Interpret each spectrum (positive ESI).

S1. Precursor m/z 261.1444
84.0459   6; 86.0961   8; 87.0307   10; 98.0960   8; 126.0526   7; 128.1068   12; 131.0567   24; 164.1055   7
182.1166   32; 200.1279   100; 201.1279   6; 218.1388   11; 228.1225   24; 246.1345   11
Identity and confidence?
Precursor loses HNCO to 218.1388. Fragment formulas: 200.1279 C10H18NO3+, 182.1166 C10H16NO2+. Tentative composition C11H21N2O5+. Estimated probability 0.86. Observed at 0.4 min.

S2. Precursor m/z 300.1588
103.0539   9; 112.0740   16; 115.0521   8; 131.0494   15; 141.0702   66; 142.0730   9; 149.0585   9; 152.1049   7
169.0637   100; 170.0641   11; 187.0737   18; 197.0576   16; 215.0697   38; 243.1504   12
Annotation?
[M+H]+ of C18H21NO3; best candidate, uncertain: O=C(C=CC=CC=Cc1ccc(O)c(O)c1)N1CCCCC1. Estimated probability 0.69. Observed at 4.8 min.
Structure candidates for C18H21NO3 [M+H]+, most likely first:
- O=C(C=CC=CC=Cc1ccc(O)c(O)c1)N1CCCCC1, p=69%
- none of these, p=31%

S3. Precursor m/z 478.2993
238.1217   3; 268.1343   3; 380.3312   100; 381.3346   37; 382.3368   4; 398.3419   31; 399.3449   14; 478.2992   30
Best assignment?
Precursor loses SO3 to 398.3419. Fragment formulas: 398.3419 C27H44NO+, 380.3312 C27H42N+. Tentative composition C27H44NO4S+. Estimated probability 0.63. Observed at 4.4 min.

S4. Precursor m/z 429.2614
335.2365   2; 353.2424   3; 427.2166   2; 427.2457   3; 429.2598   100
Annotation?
[M+Na]+ of C24H38O5; best candidate, uncertain: 7-Ketodeoxycholic acid, CC(CCC(=O)O)C1CCC2C3C(=O)CC4CC(O)CCC4(C)C3CC(O)C12C. A better scan would help confirm this. Estimated probability 0.60. Observed at 4.9 min.
Structure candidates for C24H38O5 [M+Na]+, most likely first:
- 7-Ketodeoxycholic acid, CC(CCC(=O)O)C1CCC2C3C(=O)CC4CC(O)CCC4(C)C3CC(O)C12C, p=60%
- CC(CCC(=O)O)C1CCC2C3C(O)CC4CC(O)CCC4(C)C3C(=O)CC12C, p=10%
- CC(CCC(=O)O)C1CC(=O)C2C3CCC4CC(O)CCC4(C)C3CC(O)C12C, p=5%
- 6beta,12alpha-Dihydroxy-3-oxo-5beta-cholan-24-oic Acid, CC(CCC(=O)O)C1CCC2C3CC(O)C4CC(=O)CCC4(C)C3CC(O)C12C, p=4%
- CC(CCC(=O)O)C1CCC2C3C(O)C(=O)C4CC(O)CCC4(C)C3CCC12C, p=4%
- none of these, p=17%

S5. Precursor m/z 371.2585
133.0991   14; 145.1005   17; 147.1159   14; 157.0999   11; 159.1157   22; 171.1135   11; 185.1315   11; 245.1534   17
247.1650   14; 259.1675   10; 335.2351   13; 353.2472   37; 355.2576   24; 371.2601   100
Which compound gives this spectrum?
Precursor loses H2O to 353.2472, 2 H2O to 335.2351. Small ions: 159.1157 C12H15+, 147.1159 C11H15+, 145.1005 C11H13+. Formula: undetermined. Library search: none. Observed at 5.1 min.

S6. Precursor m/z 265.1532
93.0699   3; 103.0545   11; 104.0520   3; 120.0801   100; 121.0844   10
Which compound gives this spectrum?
Tentatively Phenylalanylvaline, CC(C)C(NC(=O)C(N)Cc1ccccc1)C(=O)O or a related isomer (C14H20N2O3, [M+H]+). Likely class: Carboxylic acids and derivatives. Estimated probability 0.67. Observed at 1.6 min.
Structure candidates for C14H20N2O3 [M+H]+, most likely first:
- Phenylalanylvaline, CC(C)C(NC(=O)C(N)Cc1ccccc1)C(=O)O, p=67%
- none of these, p=33%

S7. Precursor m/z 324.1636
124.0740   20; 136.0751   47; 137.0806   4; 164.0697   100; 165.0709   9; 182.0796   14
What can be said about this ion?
Tentative composition C16H23N2O5+. The selected precursor is its M+1 isotope peak. Estimated probability 0.74. Observed at 3.2 min.

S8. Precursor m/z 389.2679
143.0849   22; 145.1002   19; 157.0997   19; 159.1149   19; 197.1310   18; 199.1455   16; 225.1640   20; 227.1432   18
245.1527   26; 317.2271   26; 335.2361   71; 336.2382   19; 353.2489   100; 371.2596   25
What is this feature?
Precursor loses 3 H2O to 335.2361. The ion is C24H37O4+. Estimated probability 1.00. Observed at 4.8 min.

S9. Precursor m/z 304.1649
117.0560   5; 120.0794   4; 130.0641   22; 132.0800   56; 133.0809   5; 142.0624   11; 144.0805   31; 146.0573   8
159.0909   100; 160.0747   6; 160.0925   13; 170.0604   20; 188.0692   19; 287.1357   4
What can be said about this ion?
[M+H]+ of C16H21N3O3; probably tryptophylvaline, CC(C)C(NC(=O)C(N)Cc1c[nH]c2ccccc12)C(=O)O or a near isomer. Estimated probability 0.72. Observed at 2.6 min.
Structure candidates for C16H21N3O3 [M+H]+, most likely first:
- tryptophylvaline, CC(C)C(NC(=O)C(N)Cc1c[nH]c2ccccc12)C(=O)O, p=72%
- none of these, p=28%

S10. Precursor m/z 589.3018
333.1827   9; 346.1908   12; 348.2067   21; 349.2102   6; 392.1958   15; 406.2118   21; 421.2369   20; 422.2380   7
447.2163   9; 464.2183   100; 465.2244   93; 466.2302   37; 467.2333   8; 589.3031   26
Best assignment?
Assigned ions: 465.2244 C28H33O6+, 447.2163 C28H31O5+, 392.1958 C23H26N3O3+, 346.1908 C22H24N3O+. Ion C33H41N4O6+, likely [M+H]+ of C33H40N4O6; structure open. Estimated probability 0.87. Observed at 4.6 min.
Structure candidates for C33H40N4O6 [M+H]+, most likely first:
- CC=C1C(=CC2=NC(=Cc3[nH]c(CC4NC(=O)C(CC)=C4C)c(C)c3CCC(=O)O)C(CCC(=O)O)=C2C)NC(=O)C1C (in silico), p=13%
- none of these, p=87%

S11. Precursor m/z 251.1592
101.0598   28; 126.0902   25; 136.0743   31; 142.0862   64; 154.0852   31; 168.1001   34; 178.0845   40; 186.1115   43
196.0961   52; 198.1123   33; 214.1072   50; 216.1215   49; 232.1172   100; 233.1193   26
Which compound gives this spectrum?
Precursor loses H2O + NH3 to 216.1215. Ion C10H23N2O5+, likely [M+H]+ of C10H22N2O5; structure open. A better scan would help confirm this. Estimated probability 0.85. Observed at 0.3 min.
Structure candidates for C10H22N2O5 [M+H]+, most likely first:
- NCCCCNCC(=O)C(O)C(O)C(O)CO (in silico), p=8%
- NCCCCNCC1(O)OCC(O)C(O)C1O (in silico), p=5%
- NCCCCNC(C=O)C(O)C(O)C(O)CO (in silico), p=3%
- none of these, p=84%

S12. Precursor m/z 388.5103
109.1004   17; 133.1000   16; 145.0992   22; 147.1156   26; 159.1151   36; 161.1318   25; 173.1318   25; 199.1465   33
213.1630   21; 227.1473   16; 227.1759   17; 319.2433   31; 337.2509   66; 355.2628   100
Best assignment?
Small ions: 173.1318 C13H17+, 161.1318 C12H17+, 147.1156 C11H15+. Formula: undetermined. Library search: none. Observed at 5.6 min.

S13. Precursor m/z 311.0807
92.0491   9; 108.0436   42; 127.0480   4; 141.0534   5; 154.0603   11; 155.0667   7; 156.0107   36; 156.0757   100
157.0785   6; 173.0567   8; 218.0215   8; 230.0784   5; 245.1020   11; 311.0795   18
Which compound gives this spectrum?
Fragments: 156.0757 C6H10N3O2+, 108.0436 C6H6NO+. [M+H]+ of C12H14N4O4S, probably Sulfadimethoxine, COc1cc(NS(=O)(=O)c2ccc(N)cc2)nc(OC)n1. Estimated probability 0.79. Observed at 3.9 min.
Structure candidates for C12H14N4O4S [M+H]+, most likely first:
- Sulfadimethoxine, COc1cc(NS(=O)(=O)c2ccc(N)cc2)nc(OC)n1, p=79%
- sulphamoprine, COc1cc(OC)nc(NS(=O)(=O)c2ccc(N)cc2)n1, p=9%
- Sulfadoxine, COc1ncnc(NS(=O)(=O)c2ccc(N)cc2)c1OC, p=5%
- none of these, p=7%

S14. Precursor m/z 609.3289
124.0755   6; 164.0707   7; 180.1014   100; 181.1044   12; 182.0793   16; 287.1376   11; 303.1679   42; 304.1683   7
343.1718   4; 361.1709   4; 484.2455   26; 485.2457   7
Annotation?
Ion C33H45N4O7+, likely [M+H]+ of C33H44N4O7; structure open. Estimated probability 0.86. Observed at 4.5 min.
Structure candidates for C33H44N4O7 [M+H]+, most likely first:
- CCC1=C(C)C(Cc2[nH]c(Cc3[nH]c(CC4NC(=O)C(C)=C4CCO)c(C)c3CCC(=O)O)c(CCC(=O)O)c2C)NC1=O, p=30%
- CC=C1C(=O)NC(Cc2[nH]c(Cc3[nH]c(=CC4NC(=O)C(C)C4CC)c(=CO)c3CCC(=O)O)c(CCC(=O)O)c2C)C1C, p=4%
- CCC1C(=O)NC(Cc2[nH]c(Cc3[nH]c(C=C4NC(=O)C(C)C4CC)c(C)c3CCC(=O)O)c(CCC(=O)O)c2C)C1=CO, p=4%
- none of these, p=62%

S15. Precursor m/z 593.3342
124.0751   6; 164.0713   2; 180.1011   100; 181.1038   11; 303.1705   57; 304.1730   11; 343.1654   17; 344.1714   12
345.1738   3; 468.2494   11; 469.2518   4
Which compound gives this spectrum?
Main product ions: 180.1011 C10H14NO2+, 124.0751 C7H10NO+. [M+H]+ of C33H44N4O6; best candidate, uncertain: Urobilinogen, CCC1=C(C)C(Cc2[nH]c(Cc3[nH]c(CC4NC(=O)C(C)=C4CC)c(C)c3CCC(=O)O)c(CCC(=O)O)c2C)NC1=O. Estimated probability 0.65. Observed at 5.3 min.
Structure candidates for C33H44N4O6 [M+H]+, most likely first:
- Urobilinogen, CCC1=C(C)C(Cc2[nH]c(Cc3[nH]c(CC4NC(=O)C(C)=C4CC)c(C)c3CCC(=O)O)c(CCC(=O)O)c2C)NC1=O, p=65%
- CCC1=C(C)C(Cc2[nH]c(Cc3[nH]c(CC4NC(=O)C(CC)=C4C)c(C)c3CCC(=O)O)c(CCC(=O)O)c2C)NC1=O, p=6%
- none of these, p=29%

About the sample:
Sample origin: Homo sapiens
Acquired on: impact
Study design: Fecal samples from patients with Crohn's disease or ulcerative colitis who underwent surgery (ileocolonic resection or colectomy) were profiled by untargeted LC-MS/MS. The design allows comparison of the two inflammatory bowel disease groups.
Sample metadata: material: feces; clinical group: ulcerative colitis; treatment: surgery (ileocolonic resection or colectomy)
Dataset: SEED Grants - IBD Fecal
Repository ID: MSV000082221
